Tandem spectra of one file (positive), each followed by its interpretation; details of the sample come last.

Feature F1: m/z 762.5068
strong (>30%): 184.074
medium (5-30%): 86.097 [C5H12N+] 120.966 125.000 164.008 [C2H8NNaO4P+] 185.077 186.079
weak (<5%): 621.486 [C39H66NaO4+ loss of C2H8NO4P]
-> Best ion formula, uncertain: C41H74NNaO8P+. Class: Glycerophospholipids. Retention time: 9.1 min.

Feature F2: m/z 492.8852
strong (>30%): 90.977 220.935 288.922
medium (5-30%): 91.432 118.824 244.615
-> Likely inorganic or metal-containing ion. Retention time: 7.6 min.

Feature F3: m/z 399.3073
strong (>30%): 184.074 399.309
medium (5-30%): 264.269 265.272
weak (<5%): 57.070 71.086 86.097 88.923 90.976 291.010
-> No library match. Formula: undetermined. Fragments with one fitting formula: 86.097 C5H12N+, 71.086 C5H11+, 57.070 C4H9+. Retention time: 7.6 min.

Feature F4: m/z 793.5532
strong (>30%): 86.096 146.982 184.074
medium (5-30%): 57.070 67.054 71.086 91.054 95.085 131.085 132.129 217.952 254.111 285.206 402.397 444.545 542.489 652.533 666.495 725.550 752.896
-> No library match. Formula: undetermined. Fragments with one fitting formula: 131.085 C10H11+, 95.085 C7H11+, 91.054 C7H7+, 86.096 C5H12N+, 71.086 C5H11+, 67.054 C5H7+, 57.070 C4H9+. Retention time: 8.7 min.

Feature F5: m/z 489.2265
strong (>30%): 105.070 [C8H9+]
medium (5-30%): 90.977 119.050 [C8H7O+] 216.924
weak (<5%): 64.978 80.949 218.176 226.952
-> Best ion formula, uncertain: C30H33O6+. This ion alone may not settle the call. Retention time: 7.5 min.

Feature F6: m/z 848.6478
strong (>30%): 86.096 [C5H12N+] 146.982 184.074 [C5H15NO4P+]
medium (5-30%): 71.086 [C5H11+] 125.000 [C2H6O4P+]
weak (<5%): 57.071 62.968 72.089 97.102 302.248 309.908
-> Likely formula C50H90NO7P ([M+H]+, ion C50H91NO7P+). Retention time: 8.4 min.
